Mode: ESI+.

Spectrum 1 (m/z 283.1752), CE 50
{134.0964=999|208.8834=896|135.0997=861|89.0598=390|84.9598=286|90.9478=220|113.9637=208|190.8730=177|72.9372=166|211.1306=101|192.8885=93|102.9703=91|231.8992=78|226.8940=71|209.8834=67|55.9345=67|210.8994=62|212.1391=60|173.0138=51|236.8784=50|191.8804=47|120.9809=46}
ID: Fragments with one fitting formula: 134.0964 C9H12N+, 89.0598 C4H9O2+. No formula scored well. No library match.

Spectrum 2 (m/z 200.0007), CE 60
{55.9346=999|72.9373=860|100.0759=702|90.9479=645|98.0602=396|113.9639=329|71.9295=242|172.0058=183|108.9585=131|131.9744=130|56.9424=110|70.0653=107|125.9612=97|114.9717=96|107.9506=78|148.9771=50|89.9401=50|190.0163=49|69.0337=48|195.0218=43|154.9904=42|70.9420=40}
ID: Likely iron adduct ion: FeC6H10NO3+.

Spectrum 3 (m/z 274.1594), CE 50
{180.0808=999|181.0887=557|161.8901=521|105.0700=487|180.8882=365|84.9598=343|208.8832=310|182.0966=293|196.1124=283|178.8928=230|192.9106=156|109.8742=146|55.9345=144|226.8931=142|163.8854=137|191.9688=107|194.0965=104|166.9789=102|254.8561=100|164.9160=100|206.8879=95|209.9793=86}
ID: Best ion formula, uncertain: C20H20N+. Much of the strong signal is not assigned to this ion.

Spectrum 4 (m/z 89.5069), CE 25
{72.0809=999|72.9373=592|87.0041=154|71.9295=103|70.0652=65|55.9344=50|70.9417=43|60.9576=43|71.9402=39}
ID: No formula scored well. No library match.

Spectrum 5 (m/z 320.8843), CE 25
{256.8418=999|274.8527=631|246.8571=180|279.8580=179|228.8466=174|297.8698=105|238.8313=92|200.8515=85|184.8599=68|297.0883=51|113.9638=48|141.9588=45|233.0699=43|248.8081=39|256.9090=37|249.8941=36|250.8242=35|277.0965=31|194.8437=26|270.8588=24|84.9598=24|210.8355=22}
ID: Reads as inorganic or metal-containing ion.

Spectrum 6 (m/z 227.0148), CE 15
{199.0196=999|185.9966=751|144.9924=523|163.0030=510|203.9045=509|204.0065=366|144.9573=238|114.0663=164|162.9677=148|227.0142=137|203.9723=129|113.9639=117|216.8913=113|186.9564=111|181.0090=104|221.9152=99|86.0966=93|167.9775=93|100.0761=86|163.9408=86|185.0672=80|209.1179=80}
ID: Neutral losses: CO to 199.0196, CH2O2 to 181.0090. No formula scored well. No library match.

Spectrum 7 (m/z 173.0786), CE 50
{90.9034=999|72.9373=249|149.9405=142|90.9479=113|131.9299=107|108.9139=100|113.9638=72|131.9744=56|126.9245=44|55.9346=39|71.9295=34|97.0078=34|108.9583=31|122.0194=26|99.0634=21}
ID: Reads as inorganic or metal-containing ion.

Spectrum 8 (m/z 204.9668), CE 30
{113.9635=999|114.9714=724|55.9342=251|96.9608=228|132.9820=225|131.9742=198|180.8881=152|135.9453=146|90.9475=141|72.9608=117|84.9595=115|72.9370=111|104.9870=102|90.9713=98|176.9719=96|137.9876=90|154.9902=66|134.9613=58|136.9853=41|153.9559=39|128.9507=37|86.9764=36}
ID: Reads as inorganic or metal-containing ion.

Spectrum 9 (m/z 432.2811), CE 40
{89.0600=999 = C4H9O2+ (*CCOCCO)|133.0862=635 = C6H13O3+ (*CCOCCOCCO)|292.8358=225|177.1124=100 = C8H17O4+ (*CCOCCOCCOCCO)|208.8837=89|310.8470=88|137.8895=75|308.8528=74|318.7946=73|206.9919=69|308.8076=67|277.0169=67|181.8672=60|406.9071=59|381.6832=57|320.8333=56|92.9576=56|376.7891=56|96.9194=56|255.0135=56|313.7516=55|93.0802=55}
ID: Likely Nonaethylene glycol, OCCOCCOCCOCCOCCOCCOCCOCCOCCO (C18H38O10, [M+NH4]+). This scan alone may not settle the call.
Possible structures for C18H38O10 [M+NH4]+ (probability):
- 81% Nonaethylene glycol, OCCOCCOCCOCCOCCOCCOCCOCCOCCO
- 19% not listed

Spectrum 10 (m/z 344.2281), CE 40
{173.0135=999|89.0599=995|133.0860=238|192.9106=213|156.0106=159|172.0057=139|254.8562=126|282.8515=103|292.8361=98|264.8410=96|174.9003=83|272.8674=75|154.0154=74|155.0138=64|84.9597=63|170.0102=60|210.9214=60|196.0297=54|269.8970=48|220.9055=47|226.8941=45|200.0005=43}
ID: Best ion formula, uncertain: C14H34NO8+. This scan alone may not settle the call. Much of the strong signal is not assigned to this ion.

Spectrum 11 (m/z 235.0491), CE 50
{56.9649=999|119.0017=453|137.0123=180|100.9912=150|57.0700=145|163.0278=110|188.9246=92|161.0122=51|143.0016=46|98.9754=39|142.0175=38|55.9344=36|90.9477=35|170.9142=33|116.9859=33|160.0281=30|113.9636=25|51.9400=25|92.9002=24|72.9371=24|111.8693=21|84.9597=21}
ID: Likely calcium adduct ion: CaC7H15O6+.

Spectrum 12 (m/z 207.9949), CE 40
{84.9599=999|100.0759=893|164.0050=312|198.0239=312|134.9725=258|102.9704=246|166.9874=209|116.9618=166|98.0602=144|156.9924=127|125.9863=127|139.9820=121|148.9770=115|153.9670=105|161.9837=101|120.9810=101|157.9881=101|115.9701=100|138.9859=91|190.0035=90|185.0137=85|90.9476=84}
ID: Reads as inorganic or metal-containing ion.

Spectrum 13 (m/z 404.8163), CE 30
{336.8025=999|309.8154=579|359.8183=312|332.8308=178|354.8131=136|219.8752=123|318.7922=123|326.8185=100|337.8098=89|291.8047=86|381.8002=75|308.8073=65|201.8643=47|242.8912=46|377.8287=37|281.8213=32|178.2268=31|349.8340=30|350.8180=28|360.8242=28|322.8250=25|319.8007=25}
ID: Reads as inorganic or metal-containing ion.

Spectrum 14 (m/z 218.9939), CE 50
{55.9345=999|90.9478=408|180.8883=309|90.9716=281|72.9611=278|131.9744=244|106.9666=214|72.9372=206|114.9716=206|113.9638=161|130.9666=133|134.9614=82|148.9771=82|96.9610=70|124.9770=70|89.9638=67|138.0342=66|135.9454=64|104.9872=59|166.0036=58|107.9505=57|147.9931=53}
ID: Reads as inorganic or metal-containing ion.

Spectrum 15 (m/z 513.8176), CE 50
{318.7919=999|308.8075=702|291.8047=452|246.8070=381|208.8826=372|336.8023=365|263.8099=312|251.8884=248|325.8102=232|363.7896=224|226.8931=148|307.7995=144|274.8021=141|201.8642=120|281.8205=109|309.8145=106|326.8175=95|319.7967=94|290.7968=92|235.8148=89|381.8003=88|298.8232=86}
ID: Reads as inorganic or metal-containing ion.

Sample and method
Species named by the depositors: Homo sapiens
Study: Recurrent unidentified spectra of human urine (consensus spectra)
